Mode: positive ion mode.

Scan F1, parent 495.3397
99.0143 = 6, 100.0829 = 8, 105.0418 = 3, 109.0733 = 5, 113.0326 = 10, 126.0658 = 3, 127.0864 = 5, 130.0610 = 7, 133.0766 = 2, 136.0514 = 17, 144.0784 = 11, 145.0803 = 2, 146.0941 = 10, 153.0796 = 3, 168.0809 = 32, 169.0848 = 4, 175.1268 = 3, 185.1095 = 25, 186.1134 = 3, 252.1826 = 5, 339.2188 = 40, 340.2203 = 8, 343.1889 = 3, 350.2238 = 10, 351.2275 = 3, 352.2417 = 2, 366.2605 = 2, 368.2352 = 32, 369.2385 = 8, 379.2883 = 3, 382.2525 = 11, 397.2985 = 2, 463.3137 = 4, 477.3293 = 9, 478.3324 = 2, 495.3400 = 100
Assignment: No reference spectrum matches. Formula: undetermined. Mass differences fit H2O to 477.3293, CH4O to 463.3137. Fragments with one fitting formula: 133.0766 C8H9N2+, 127.0864 C6H11N2O+, 126.0658 C5H8N3O+. RT = 36 s

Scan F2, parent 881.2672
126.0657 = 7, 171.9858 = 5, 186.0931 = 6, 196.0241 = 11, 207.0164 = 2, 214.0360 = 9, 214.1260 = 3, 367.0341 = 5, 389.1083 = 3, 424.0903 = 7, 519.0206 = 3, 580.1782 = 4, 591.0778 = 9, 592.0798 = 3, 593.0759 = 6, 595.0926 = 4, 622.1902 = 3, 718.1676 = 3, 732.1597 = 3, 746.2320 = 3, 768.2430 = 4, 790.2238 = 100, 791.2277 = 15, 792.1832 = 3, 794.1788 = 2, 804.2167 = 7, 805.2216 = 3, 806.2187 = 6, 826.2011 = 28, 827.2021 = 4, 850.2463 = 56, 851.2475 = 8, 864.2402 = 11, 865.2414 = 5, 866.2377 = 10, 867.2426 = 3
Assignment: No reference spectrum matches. Formula: undetermined. Mass differences fit NH3 to 864.2402. Fragments with one fitting formula: 126.0657 C5H8N3O+. RT = 149 s

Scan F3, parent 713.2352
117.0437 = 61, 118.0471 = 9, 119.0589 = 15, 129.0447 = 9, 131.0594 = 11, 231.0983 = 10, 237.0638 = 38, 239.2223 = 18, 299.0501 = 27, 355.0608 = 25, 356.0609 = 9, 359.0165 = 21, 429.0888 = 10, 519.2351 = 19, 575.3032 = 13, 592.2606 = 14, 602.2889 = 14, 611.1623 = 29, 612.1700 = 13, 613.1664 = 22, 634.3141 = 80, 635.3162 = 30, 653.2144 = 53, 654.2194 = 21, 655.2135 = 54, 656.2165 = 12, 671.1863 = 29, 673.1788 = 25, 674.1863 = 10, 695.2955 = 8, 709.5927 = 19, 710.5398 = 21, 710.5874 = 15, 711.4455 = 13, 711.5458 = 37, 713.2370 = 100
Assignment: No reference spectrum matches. Formula: undetermined. Mass differences fit C3H6 to 671.1863, C2H4O2 to 653.2144. Fragments with one fitting formula: 129.0447 C8H5N2+. RT = 422 s

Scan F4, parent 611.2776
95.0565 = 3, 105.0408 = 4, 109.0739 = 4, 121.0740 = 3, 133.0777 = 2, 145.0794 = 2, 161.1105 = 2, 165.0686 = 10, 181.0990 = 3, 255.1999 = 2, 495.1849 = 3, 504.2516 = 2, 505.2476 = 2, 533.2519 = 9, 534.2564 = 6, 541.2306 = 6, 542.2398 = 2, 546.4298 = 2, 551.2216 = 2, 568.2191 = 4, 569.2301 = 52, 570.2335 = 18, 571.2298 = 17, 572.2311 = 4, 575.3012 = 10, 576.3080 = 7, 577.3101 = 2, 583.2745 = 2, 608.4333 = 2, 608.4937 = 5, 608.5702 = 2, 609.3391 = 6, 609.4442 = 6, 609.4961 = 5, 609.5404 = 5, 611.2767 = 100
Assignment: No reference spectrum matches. Formula: undetermined. Mass differences fit HCl to 575.3012, C3H6 to 569.2301. RT = 440 s

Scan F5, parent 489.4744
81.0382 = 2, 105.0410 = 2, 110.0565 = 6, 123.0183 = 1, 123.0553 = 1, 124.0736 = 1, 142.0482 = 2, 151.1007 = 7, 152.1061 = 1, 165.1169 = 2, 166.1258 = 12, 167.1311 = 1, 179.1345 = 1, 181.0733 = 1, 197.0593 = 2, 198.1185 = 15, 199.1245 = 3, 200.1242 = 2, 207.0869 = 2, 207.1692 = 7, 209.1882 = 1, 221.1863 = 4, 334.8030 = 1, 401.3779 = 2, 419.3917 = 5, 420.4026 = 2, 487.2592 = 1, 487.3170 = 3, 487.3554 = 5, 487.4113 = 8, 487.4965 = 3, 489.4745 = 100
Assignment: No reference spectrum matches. Formula: undetermined. Fragments with one fitting formula: 123.0553 C6H7N2O+, 123.0183 C5H3N2O2+. RT = 463 s

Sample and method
Organism: Moorena bouillonii
Instrument: impact HD
Material: cyanobacterial biomass
Extract: dichloromethane-methanol (2:1)
Setting: Guam
Latitude and longitude as deposited: 13.60 N, 144.84 E
Shrimp association: shrimp
Dataset: Moorena bouillonii extracts
Repository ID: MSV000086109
